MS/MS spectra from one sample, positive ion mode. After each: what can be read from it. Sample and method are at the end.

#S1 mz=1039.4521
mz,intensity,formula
111.005,10,C3H4NaO3+
111.041,11,C4H8NaO2+
173.097,4,C12H13O+
195.078,43,C12H12NaO+
196.081,2,
239.104,9,
265.083,3,
283.094,9,
283.130,4,
327.157,3,
371.147,100,
372.151,4,
431.167,5,
471.198,13,
531.220,24,
Identity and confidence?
Tentative composition C52H72NaO20+. Estimated probability 0.54. RT 2.6 min.
Candidates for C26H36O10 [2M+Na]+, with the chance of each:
Nortrilobolide, CC=C(C)C(=O)OC1CC2C(=C1C)C1OC(=O)C(C)(O)C1(O)C(OC(=O)CCC)CC2(C)OC(C)=O, p=24%
none of these, p=76%

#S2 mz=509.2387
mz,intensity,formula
55.054,4,C4H7+
71.049,4,C4H7O+
83.049,100,C5H7O+
83.095,3,
125.060,11,C7H9O2+
145.101,25,C11H13+
171.080,11,C12H11O+
173.096,75,C12H13O+
191.106,12,C12H15O2+
199.112,20,C14H15O+
215.106,20,C14H15O2+
233.117,21,C14H17O3+
243.102,36,C15H15O3+
261.112,69,C15H17O4+
261.145,18,
262.115,3,
279.122,40,C15H19O5+
285.148,9,C18H21O3+
297.148,4,
321.170,10,C18H25O5+
331.154,10,C19H23O5+
343.155,17,C20H23O5+
349.165,25,C19H25O6+
367.175,8,C19H27O7+
413.194,3,
431.207,3,
449.217,9,C24H33O8+ (loss of C2H4O2)
509.238,12,precursor
Best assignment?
Tentatively Nortrilobolide, CC=C(C)C(=O)OC1CC2C(=C1C)C1OC(=O)C(C)(O)C1(O)C(OC(=O)CCC)CC2(C)OC(C)=O (C26H36O10, [M+H]+). Estimated probability 0.54. RT 2.6 min.
Candidates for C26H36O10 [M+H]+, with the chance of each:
Nortrilobolide, CC=C(C)C(=O)OC1CC2C(=C1C)C1OC(=O)C(C)(O)C1(O)C(OC(=O)CCC)CC2(C)OC(C)=O, p=54%
none of these, p=46%

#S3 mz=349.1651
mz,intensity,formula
43.017,2,
144.093,3,
145.101,29,C11H13+
155.085,8,C12H11+
171.080,14,C12H11O+
172.088,9,
173.096,25,C12H13O+
183.080,6,C13H11O+
191.108,2,
201.091,100,C13H13O2+
201.143,4,
202.093,4,
215.106,8,C14H15O2+
233.117,8,C14H17O3+
235.096,5,C13H15O4+
243.101,36,C15H15O3+
260.138,2,
261.111,4,
Which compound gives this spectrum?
Tentative composition C19H25O6+. Estimated probability 0.64. RT 2.6 min.

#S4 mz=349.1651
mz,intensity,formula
43.017,38,C2H3O+
43.054,6,C3H7+
77.039,4,C6H5+
91.053,4,C7H7+
105.070,11,C8H9+
115.053,10,C9H7+
117.069,7,C9H9+
127.054,4,C10H7+
128.061,15,C10H8+•
129.070,24,C10H9+
130.077,9,
131.085,10,C10H11+
142.076,4,
143.085,14,C11H11+
145.063,5,C10H9O+
145.101,40,C11H13+
153.070,17,C12H9+
154.077,8,
155.086,100,C12H11+
156.089,3,
157.064,5,C11H9O+
158.072,11,C11H10O+•
159.081,3,
171.080,10,C12H11O+
172.087,8,
173.096,12,C12H13O+
183.080,4,C13H11O+
201.091,11,C13H13O2+
What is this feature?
Composition C19H25O6+; not identified further. A better scan would help confirm this. Estimated probability 0.96. RT 2.6 min.

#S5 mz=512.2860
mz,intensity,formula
43.018,20,C2H3O+
43.054,5,C3H7+
85.028,12,C4H5O2+
105.069,9,C8H9+
111.080,3,
119.086,4,
129.070,10,C10H9+
131.085,11,C10H11+
133.101,50,C10H13+
141.070,7,C11H9+
142.078,30,C11H10+•
143.085,4,C11H11+
145.101,15,C11H13+
147.116,4,
155.086,8,C12H11+
156.093,37,C12H12+•
157.101,100,C12H13+
157.163,3,
158.106,5,
171.117,55,C13H15+
173.132,6,C13H17+
175.112,10,C12H15O+
181.101,16,C14H13+
189.127,9,C13H17O+
199.112,19,C14H15O+
217.121,9,C14H17O2+
227.106,14,C15H15O2+
245.117,14,C15H17O3+
Which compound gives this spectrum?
Ion C26H42NO9+, likely [M+NH4]+ of C26H38O9; structure open. Estimated probability 0.78. RT 2.7 min.

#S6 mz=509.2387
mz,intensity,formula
43.017,19,C2H3O+
43.053,6,C3H7+
55.054,100,C4H7+
71.048,4,C4H7O+
83.049,53,C5H7O+
105.069,10,C8H9+
125.059,6,C7H9O2+
129.069,4,C10H9+
131.085,5,C10H11+
144.092,9,
145.101,88,C11H13+
149.096,4,
155.085,9,C12H11+
158.072,12,C11H10O+•
159.079,7,C11H11O+
159.117,7,C12H15+
161.095,7,C11H13O+
169.102,8,C13H13+
171.080,25,C12H11O+
173.096,53,C12H13O+
187.111,8,C13H15O+
191.106,14,C12H15O2+
197.097,5,C14H13O+
201.053,5,
201.090,4,
215.107,17,C14H15O2+
233.117,8,C14H17O3+
261.114,5,
Which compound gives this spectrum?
Tentatively Nortrilobolide, CC=C(C)C(=O)OC1CC2C(=C1C)C1OC(=O)C(C)(O)C1(O)C(OC(=O)CCC)CC2(C)OC(C)=O (C26H36O10, [M+H]+). Estimated probability 0.61. RT 2.6 min.
Candidates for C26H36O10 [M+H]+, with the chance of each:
Nortrilobolide, CC=C(C)C(=O)OC1CC2C(=C1C)C1OC(=O)C(C)(O)C1(O)C(OC(=O)CCC)CC2(C)OC(C)=O, p=61%
none of these, p=39%

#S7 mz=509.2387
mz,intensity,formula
55.054,14,C4H7+
71.049,8,C4H7O+
83.049,100,C5H7O+
125.059,17,C7H9O2+
145.101,26,C11H13+
171.080,14,C12H11O+
173.096,60,C12H13O+
191.106,11,C12H15O2+
199.112,14,C14H15O+
205.120,6,C13H17O2+
215.106,24,C14H15O2+
233.118,30,C14H17O3+
235.131,5,C14H19O3+
243.101,43,C15H15O3+
243.131,6,
261.112,74,C15H17O4+
261.149,25,C16H21O3+
277.104,7,
279.122,41,C15H19O5+
285.146,6,C18H21O3+
313.145,5,
321.170,5,C18H25O5+
331.154,16,C19H23O5+
337.163,7,C18H25O6+
343.153,14,C20H23O5+
349.163,14,C19H25O6+
449.219,7,C24H33O8+ (loss of C2H4O2)
509.237,24,precursor
What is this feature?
Tentatively Nortrilobolide, CC=C(C)C(=O)OC1CC2C(=C1C)C1OC(=O)C(C)(O)C1(O)C(OC(=O)CCC)CC2(C)OC(C)=O (C26H36O10, [M+H]+). Estimated probability 0.54. RT 2.6 min.
Candidates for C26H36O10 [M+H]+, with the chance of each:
Nortrilobolide, CC=C(C)C(=O)OC1CC2C(=C1C)C1OC(=O)C(C)(O)C1(O)C(OC(=O)CCC)CC2(C)OC(C)=O, p=54%
none of these, p=46%

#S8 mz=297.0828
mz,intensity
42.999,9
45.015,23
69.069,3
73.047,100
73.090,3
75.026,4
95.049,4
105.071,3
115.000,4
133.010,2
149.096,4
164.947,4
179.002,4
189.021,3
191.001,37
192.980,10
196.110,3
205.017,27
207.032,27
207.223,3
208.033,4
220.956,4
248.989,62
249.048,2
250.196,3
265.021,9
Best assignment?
Reads as siloxane background ion. Estimated probability 0.95. RT 2.6 min.

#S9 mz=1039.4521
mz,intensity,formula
111.005,8,C3H4NaO3+
111.041,11,C4H8NaO2+
173.095,4,
195.078,45,C12H12NaO+
213.088,3,
239.104,9,C14H16NaO2+
265.083,3,
283.094,12,
283.128,5,C16H20NaO3+
327.157,4,
371.146,100,
372.150,3,
431.166,4,
471.198,12,
531.220,26,
Which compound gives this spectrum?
Tentative composition C52H72NaO20+. Estimated probability 0.54. RT 2.6 min.
Candidates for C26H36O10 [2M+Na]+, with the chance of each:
Nortrilobolide, CC=C(C)C(=O)OC1CC2C(=C1C)C1OC(=O)C(C)(O)C1(O)C(OC(=O)CCC)CC2(C)OC(C)=O, p=24%
none of these, p=76%

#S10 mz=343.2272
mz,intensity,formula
69.031,22,
71.049,17,C4H7O+
77.039,17,C6H5+
93.070,72,C7H9+
95.049,47,C6H7O+
95.085,73,C7H11+
97.064,34,C6H9O+
105.069,37,C8H9+
107.085,17,C8H11+
121.066,20,
135.078,29,
145.100,100,C11H13+
147.082,17,
151.075,38,C9H11O2+
151.110,19,C10H15O+
153.091,17,C9H13O2+
157.100,18,C12H13+
161.098,19,
163.109,17,
165.091,50,C10H13O2+
187.147,18,C14H19+
191.141,17,C13H19O+
193.156,17,
198.141,16,C15H18+•
239.145,17,
284.264,17,
325.217,24,C22H29O2+ (loss of H2O)
343.224,27,precursor
Best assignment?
Ion C22H31O3+, likely [M+H]+ of C22H30O3; structure open. Estimated probability 0.72. RT 2.5 min.
Candidates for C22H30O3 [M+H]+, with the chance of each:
CC1(C)CC(O)=CC2C1=CCC1C2(C)C(=O)CC2(C)CC(=O)CC12C, p=7%
CC(=O)C1C(C)CC2C3CCC4=CC(=O)CC(=O)C4(C)C3CCC21C, p=5%
6alpha-Methylpregn-4-ene-3,11,20-trione, CC(=O)C1CCC2C3CC(C)C4=CC(=O)CCC4(C)C3C(=O)CC12C, p=4%
none of these, p=84%

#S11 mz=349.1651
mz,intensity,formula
43.017,12,C2H3O+
43.054,7,C3H7+
144.095,4,
145.101,17,C11H13+
146.102,2,
155.085,52,C12H11+
159.063,2,
159.080,4,
161.095,3,
171.080,15,C12H11O+
172.088,5,
173.097,25,C12H13O+
174.097,2,
179.087,3,
183.080,9,C13H11O+
187.111,2,
190.097,2,
200.083,3,
201.091,100,C13H13O2+
201.160,3,
202.092,3,
205.082,3,
215.107,3,
233.119,3,
235.098,5,
243.065,2,
300.140,2,
Which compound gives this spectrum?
Tentative composition C19H25O6+. Estimated probability 0.64. RT 2.6 min.

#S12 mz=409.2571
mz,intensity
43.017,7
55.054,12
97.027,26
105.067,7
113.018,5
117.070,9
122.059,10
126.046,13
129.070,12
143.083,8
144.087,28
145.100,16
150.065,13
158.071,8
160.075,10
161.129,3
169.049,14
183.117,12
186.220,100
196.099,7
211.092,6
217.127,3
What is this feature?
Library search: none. Formula: undetermined. Fragments with one fitting formula: 145.100 C11H13+, 129.070 C10H9+, 117.070 C9H9+, 55.054 C4H7+, 43.017 C2H3O+. RT 2.6 min.

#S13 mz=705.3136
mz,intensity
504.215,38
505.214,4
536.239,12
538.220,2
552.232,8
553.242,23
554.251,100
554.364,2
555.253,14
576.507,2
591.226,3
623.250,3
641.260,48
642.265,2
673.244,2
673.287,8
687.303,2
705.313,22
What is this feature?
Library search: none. Ranked ion formulas (unconfirmed): C38H49N4O5S2+ (score 0.22, explains 95%). RT 2.7 min.

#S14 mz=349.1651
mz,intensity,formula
43.018,3,
145.101,26,C11H13+
155.086,11,C12H11+
171.080,19,C12H11O+
172.088,9,
173.096,24,C12H13O+
183.080,5,C13H11O+
191.107,3,
201.092,100,C13H13O2+
201.159,3,
202.094,3,
215.107,6,C14H15O2+
233.117,8,C14H17O3+
235.096,4,C13H15O4+
243.102,29,C15H15O3+
260.140,3,
261.112,3,
349.164,5,precursor
Annotation?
Tentative composition C19H25O6+. Estimated probability 0.64. RT 2.6 min.

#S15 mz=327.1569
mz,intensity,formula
83.011,15,C2H4NaO2+
111.040,37,
111.068,4,
142.074,13,
157.101,100,C12H13+
157.163,2,
179.085,16,C14H11+
235.152,7,
287.003,6,
290.190,3,
327.157,4,precursor
What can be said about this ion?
Tentative composition C18H24NaO4+. Estimated probability 0.52. RT 2.8 min.

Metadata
Source: Thapsia garganica
Preparation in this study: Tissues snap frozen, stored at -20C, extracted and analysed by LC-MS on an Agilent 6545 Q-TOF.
Title: Thapsia Chemical Defense
Accession: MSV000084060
